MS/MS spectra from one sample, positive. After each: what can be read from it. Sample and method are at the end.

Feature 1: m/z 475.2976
strong (>30%): 251.046 [C12H12O4P+] 307.110 [C16H20O4P+] 363.172 [C20H28O4P+]
medium (5-30%): 161.085 186.997 234.016 252.048 283.107 308.112 364.177 366.008 473.333
weak (<5%): 153.959 253.053
What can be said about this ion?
C28H44O4P+; most likely C28H43O4P as [M+H]+. No structure assigned. Estimated probability 0.88. Elutes at 495 s.
Ranked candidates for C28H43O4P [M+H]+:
0.30 bis(2,4-ditert-butylphenyl) hydrogen phosphate, CC(C)(C)c1ccc(OP(=O)(O)Oc2ccc(C(C)(C)C)cc2C(C)(C)C)c(C(C)(C)C)c1
0.07 bis(2,6-ditert-butylphenyl) hydrogen phosphate, CC(C)(C)c1cccc(C(C)(C)C)c1OP(=O)(O)Oc1c(C(C)(C)C)cccc1C(C)(C)C
0.04 CC(C)(C)CC(C)(C)c1ccc(OP(=O)(O)Oc2ccc(C(C)(C)CC(C)(C)C)cc2)cc1
0.03 bis(3,5-ditert-butylphenyl) hydrogen phosphate, CC(C)(C)c1cc(OP(=O)(O)Oc2cc(C(C)(C)C)cc(C(C)(C)C)c2)cc(C(C)(C)C)c1
0.56 other

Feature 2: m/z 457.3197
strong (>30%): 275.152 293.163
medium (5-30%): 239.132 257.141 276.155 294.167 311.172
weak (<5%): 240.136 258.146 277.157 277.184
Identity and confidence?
Candidate ion formulas, none certain: C24H46N2O4P+ (score 0.19, explains 70%). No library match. Elutes at 417 s.

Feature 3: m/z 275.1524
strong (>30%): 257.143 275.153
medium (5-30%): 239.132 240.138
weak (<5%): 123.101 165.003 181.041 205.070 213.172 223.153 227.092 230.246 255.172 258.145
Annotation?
Mass differences fit H2O to 257.143, 2 H2O to 239.132. Formula: undetermined. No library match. Elutes at 418 s.

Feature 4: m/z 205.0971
strong (>30%): 118.064 142.064 [C10H8N+ loss of CH5NO2] 143.072 [C10H9N+•] 144.078 146.061 [C9H8NO+ loss of C2H5NO]
medium (5-30%): 91.055 [C7H7+] 115.054 [C9H7+ loss of C2H6N2O2] 117.056 119.067 130.063 132.080 [C9H10N+ loss of C2H3NO2] 158.084 159.090 170.059 [C11H8NO+ loss of H2O + NH3]
Identity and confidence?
C11H13N2O2+; most likely C11H12N2O2 as [M+H]+. No structure assigned. A better scan would help confirm this. Estimated probability 0.92. Elutes at 54 s.
Ranked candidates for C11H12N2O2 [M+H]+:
0.30 Tryptophan, NC(Cc1c[nH]c2ccccc12)C(=O)O
0.70 other

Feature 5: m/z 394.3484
strong (>30%): 394.347 [C28H44N+ (precursor)]
medium (5-30%): 134.097 [C9H12N+] 322.253 [C23H32N+ loss of C5H12] 323.260 [C23H33N+•]
weak (<5%): 94.068 95.083 106.065 116.985 124.998 135.099 150.038 262.112 355.257 389.393
Best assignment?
Tentatively DODPA, CC(C)(C)CC(C)(C)c1ccc(Nc2ccc(C(C)(C)CC(C)(C)C)cc2)cc1 (C28H43N, [M+H]+). Estimated probability 0.68. Elutes at 595 s.
Ranked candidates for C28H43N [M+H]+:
0.68 DODPA, CC(C)(C)CC(C)(C)c1ccc(Nc2ccc(C(C)(C)CC(C)(C)C)cc2)cc1
0.12 CCCCCC(C)(C)c1ccc(Nc2ccc(C(C)(C)CCCCC)cc2)cc1
0.04 CCC(C)(C)C(C)(C)c1ccc(Nc2ccc(C(C)(C)C(C)(C)CC)cc2)cc1
0.16 other

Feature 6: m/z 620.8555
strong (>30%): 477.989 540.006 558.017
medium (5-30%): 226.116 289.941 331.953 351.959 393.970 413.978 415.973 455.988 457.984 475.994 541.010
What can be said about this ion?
Likely inorganic or metal-containing ion. Estimated probability 0.80. Elutes at 254 s.

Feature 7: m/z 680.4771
strong (>30%): 495.268 [C30H40O4P+] 496.270 551.327 [C34H48O4P+] 552.330 607.392 [C38H56O4P+ loss of C4H11N] 663.454 [C42H64O4P+ loss of NH3]
medium (5-30%): 439.207 440.201 449.038 493.655 569.323 608.391 609.472 664.454
Annotation?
[M+NH4]+ of C42H63O4P, probably Tris(2,4-di-tert-butylphenyl)phosphate, CC(C)(C)c1ccc(OP(=O)(Oc2ccc(C(C)(C)C)cc2C(C)(C)C)Oc2ccc(C(C)(C)C)cc2C(C)(C)C)c(C(C)(C)C)c1. Estimated probability 0.79. Elutes at 672 s.
Ranked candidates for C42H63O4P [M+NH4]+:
0.79 Tris(2,4-di-tert-butylphenyl)phosphate, CC(C)(C)c1ccc(OP(=O)(Oc2ccc(C(C)(C)C)cc2C(C)(C)C)Oc2ccc(C(C)(C)C)cc2C(C)(C)C)c(C(C)(C)C)c1
0.21 other

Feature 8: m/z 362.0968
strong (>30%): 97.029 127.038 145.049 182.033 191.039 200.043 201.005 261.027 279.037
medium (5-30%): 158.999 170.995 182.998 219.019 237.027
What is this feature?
Mass differences fit C6H10O5 to 200.043, C6H12O6 to 182.033. Formula: undetermined. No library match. Elutes at 21 s.

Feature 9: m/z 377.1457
strong (>30%): 243.089
medium (5-30%): 131.001 172.087 [C10H10N3+] 198.101 200.081 [C11H10N3O+] 216.077 [C11H10N3O2+] 244.091
weak (<5%): 149.014 190.104 198.070 211.103 211.921 314.180 355.945
What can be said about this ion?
[M+H]+ of C17H20N4O6; probably Riboflavin, Cc1cc2nc3c(=O)[nH]c(=O)nc-3n(CC(O)C(O)C(O)CO)c2cc1C or a near isomer. A better scan would help confirm this. Estimated probability 0.89. Elutes at 168 s.
Ranked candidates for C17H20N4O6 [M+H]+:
0.30 Riboflavin, Cc1cc2nc3c(=O)[nH]c(=O)nc-3n(CC(O)C(O)C(O)CO)c2cc1C
0.04 Cc1ccc2c(nc3c(=O)[nH]c(=O)nc-3n2CC(O)C(O)C(O)CO)c1C
0.66 other

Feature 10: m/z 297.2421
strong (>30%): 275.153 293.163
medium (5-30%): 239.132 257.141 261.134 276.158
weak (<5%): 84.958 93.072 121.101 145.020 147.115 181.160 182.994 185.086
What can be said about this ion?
The ion is C18H33O3+. A better scan would help confirm this. Some main peaks are unassigned, so the spectrum may be mixed. Elutes at 420 s.

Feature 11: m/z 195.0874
strong (>30%): 138.066 [C6H8N3O+ loss of C2H3NO] 195.087 [C8H11N4O2+ (precursor)]
medium (5-30%): 97.038 107.051 109.041 111.054 123.041 135.042 139.065 156.978 158.967 165.989 169.063 181.069
What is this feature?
C8H11N4O2+; most likely C8H10N4O2 as [M+H]+. No structure assigned. Estimated probability 0.87. Elutes at 119 s.
Ranked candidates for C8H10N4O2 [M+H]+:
0.13 Isocaffeine, Cn1c(=O)c2ncn(C)c2n(C)c1=O
0.87 other

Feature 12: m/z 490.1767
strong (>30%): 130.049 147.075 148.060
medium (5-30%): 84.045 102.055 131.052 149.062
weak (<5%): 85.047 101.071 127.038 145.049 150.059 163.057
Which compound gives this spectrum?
Probably not a sample metabolite as such: magnesium adduct ion, MgC17H30N4O11+. Estimated probability 0.56. Elutes at 18 s.

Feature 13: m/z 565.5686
strong (>30%): 282.279 [C18H36NO+] 310.311 [C20H40NO+]
medium (5-30%): 281.299 283.283 299.305 [C18H39N2O+] 300.311 309.327 [C20H41N2+] 311.313 327.340 565.571 [C36H73N2O2+ (precursor)]
weak (<5%): 301.185 312.317 328.339 563.377
Which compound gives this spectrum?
Tentatively N-[2-(hexadecanoylamino)ethyl]octadecanamide, CCCCCCCCCCCCCCCCCC(=O)NCCNC(=O)CCCCCCCCCCCCCCC or a related isomer (C36H72N2O2, [M+H]+). A better scan would help confirm this. Estimated probability 0.69. Elutes at 581 s.
Ranked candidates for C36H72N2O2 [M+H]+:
0.69 N-[2-(hexadecanoylamino)ethyl]octadecanamide, CCCCCCCCCCCCCCCCCC(=O)NCCNC(=O)CCCCCCCCCCCCCCC
0.31 other

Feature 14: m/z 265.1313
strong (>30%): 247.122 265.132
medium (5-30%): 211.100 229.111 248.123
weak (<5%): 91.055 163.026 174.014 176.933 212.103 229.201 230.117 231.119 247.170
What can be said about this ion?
Mass differences fit H2O to 247.122, 2 H2O to 229.111, 3 H2O to 211.100. Candidate ion formulas, none certain: C10H22N2O4P+ (score 0.25, explains 51%); C11H22ClN2O3+ (score 0.09, explains 54%). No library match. Elutes at 368 s.

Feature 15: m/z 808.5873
strong (>30%): 184.072 [C9H12O4+•] 207.998 [C3H8NNaO6P+]
medium (5-30%): 86.096 [C5H12N+] 138.106 146.981 [C2H5NaO4P+] 208.024 [C9H6NO5+] 603.526 604.525 [C36H71NNaO4+] 625.518 627.524 655.187 749.507 [C41H75NaO8P+ loss of C3H9N] 750.513 808.590 [C44H84NNaO8P+ (precursor)]
Annotation?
Best ion formula, uncertain: C44H84NNaO8P+. Estimated probability 0.66. Elutes at 508 s.

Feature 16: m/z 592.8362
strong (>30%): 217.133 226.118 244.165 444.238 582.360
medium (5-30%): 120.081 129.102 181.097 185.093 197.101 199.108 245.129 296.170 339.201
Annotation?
Fragments with one fitting formula: 129.102 C6H13N2O+, 120.081 C8H10N+. Commonly read as 120.081 (phenylalanine immonium), though other structures fit. Formula: undetermined. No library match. Elutes at 239 s.

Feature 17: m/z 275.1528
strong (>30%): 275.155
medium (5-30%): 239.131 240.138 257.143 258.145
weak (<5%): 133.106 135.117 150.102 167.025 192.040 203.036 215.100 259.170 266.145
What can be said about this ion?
Mass differences fit H2O to 257.143, 2 H2O to 239.131. Fragments with one fitting formula: 135.117 C10H15+. Formula: undetermined. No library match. Elutes at 415 s.

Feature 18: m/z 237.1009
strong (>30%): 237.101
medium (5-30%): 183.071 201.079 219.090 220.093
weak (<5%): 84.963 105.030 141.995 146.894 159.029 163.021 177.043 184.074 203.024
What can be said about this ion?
Best ion formula, uncertain: C15H13N2O+. A better scan would help confirm this. Elutes at 310 s.

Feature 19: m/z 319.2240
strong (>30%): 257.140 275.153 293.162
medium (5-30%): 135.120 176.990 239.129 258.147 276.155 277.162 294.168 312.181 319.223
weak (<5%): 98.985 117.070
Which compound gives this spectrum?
Best ion formula, uncertain: C18H32NaO3+. Another ion of the same compound would help confirm this. Some main peaks are unassigned, so the spectrum may be mixed. Elutes at 420 s.

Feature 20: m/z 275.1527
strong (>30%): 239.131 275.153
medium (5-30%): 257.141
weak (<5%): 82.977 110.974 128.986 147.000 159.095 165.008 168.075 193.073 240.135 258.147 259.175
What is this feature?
Mass differences fit H2O to 257.141, 2 H2O to 239.131. Formula: undetermined. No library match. Elutes at 425 s.

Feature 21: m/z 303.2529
strong (>30%): 95.086 [C7H11+] 109.103
medium (5-30%): 93.065 97.100 98.107 111.119 117.086 123.117 [C9H15+] 211.204 212.210 229.216 [C14H29O2+ loss of C3H6O2] 230.231 285.244 [C17H33O3+ loss of H2O] 286.251
Annotation?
Tentatively the lipid MG 14:0 (C17H34O4, [M+H]+). A better scan would help confirm this. Estimated probability 0.67. Elutes at 429 s.

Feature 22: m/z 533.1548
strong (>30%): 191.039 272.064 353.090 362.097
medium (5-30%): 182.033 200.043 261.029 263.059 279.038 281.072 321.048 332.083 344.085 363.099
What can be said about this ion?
Mass differences fit C6H12O6 to 353.090. Candidate ion formulas, none certain: C20H29N4O11S+ (score 0.14, explains 100%). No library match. Elutes at 24 s.

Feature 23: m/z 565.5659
strong (>30%): 282.280 [C18H36NO+] 310.312 [C20H40NO+]
medium (5-30%): 281.297 283.283 299.306 [C18H39N2O+] 309.325 [C20H41N2+] 311.317 327.337 [C20H43N2O+]
weak (<5%): 86.098 190.993 299.354 307.046 365.112 565.565 [C36H73N2O2+ (precursor)]
Which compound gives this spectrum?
[M+H]+ of C36H72N2O2; probably N-[2-(hexadecanoylamino)ethyl]octadecanamide, CCCCCCCCCCCCCCCCCC(=O)NCCNC(=O)CCCCCCCCCCCCCCC or a near isomer. Estimated probability 0.73. Elutes at 549 s.
Ranked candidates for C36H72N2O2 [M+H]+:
0.73 N-[2-(hexadecanoylamino)ethyl]octadecanamide, CCCCCCCCCCCCCCCCCC(=O)NCCNC(=O)CCCCCCCCCCCCCCC
0.27 other

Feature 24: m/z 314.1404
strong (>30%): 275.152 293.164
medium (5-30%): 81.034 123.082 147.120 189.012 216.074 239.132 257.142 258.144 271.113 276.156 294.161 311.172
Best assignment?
Best ion formula, uncertain: C18H20NO4+. A better scan would help confirm this. Some main peaks are unassigned, so the spectrum may be mixed. Elutes at 425 s.

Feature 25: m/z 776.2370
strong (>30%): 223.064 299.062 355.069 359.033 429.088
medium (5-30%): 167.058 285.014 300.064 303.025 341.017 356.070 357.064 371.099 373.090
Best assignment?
Likely siloxane background ion. A better scan would help confirm this. Estimated probability 0.93. Elutes at 597 s.

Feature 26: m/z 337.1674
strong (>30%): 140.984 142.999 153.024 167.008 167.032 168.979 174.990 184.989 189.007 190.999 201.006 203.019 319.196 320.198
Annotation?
Likely metal adduct ion. A better scan would help confirm this. Estimated probability 0.69. Elutes at 489 s.

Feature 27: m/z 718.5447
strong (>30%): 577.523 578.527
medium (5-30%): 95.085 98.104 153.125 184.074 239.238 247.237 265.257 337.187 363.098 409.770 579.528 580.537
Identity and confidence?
Mass differences fit C2H8NO4P to 577.523. Fragments with one fitting formula: 95.085 C7H11+. Formula: undetermined. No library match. Elutes at 540 s.

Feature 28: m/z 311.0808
strong (>30%): 108.044 [C6H6NO+] 156.076 [C6H10N3O2+ (*Nc1cc(OC)nc(OC)n1)]
medium (5-30%): 92.049 [C6H6N+ (*c1ccc(N)cc1)] 141.054 [C7H9O3+] 154.060 [C6H8N3O2+ (*Nc1cc(OC)nc(OC)n1)] 155.068 156.011 [C6H6NO2S+ (*S(=O)(=O)c1ccc(N)cc1)] 157.078 173.058 [C9H7N3O+•] 218.022 230.079 245.103 [C12H13N4O2+ loss of H2O2S] 311.081 [C12H15N4O4S+ (precursor)]
weak (<5%): 127.050
Best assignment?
[M+H]+ of C12H14N4O4S, probably Sulfadimethoxine, COc1cc(NS(=O)(=O)c2ccc(N)cc2)nc(OC)n1. Likely class: Benzene and substituted derivatives. Estimated probability 0.78. Elutes at 233 s.
Ranked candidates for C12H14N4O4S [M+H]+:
0.78 Sulfadimethoxine, COc1cc(NS(=O)(=O)c2ccc(N)cc2)nc(OC)n1
0.09 sulphamoprine, COc1cc(OC)nc(NS(=O)(=O)c2ccc(N)cc2)n1
0.05 Sulfadoxine, COc1ncnc(NS(=O)(=O)c2ccc(N)cc2)c1OC
0.08 other

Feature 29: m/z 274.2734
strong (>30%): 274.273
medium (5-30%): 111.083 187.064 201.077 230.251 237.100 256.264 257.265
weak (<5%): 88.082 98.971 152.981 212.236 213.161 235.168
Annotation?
Best ion formula, uncertain: C16H36NO2+. Elutes at 321 s.

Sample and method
Species: Homo sapiens
Instrument: maXis
This injection: method: positive ESI, C18 RP-UPLC, maXis Impact, 10 uL injection; material: breast milk; extract: methanol-water (4:1); clinical group: healthy
Tags: breast milk, GNPS, SEED CMI
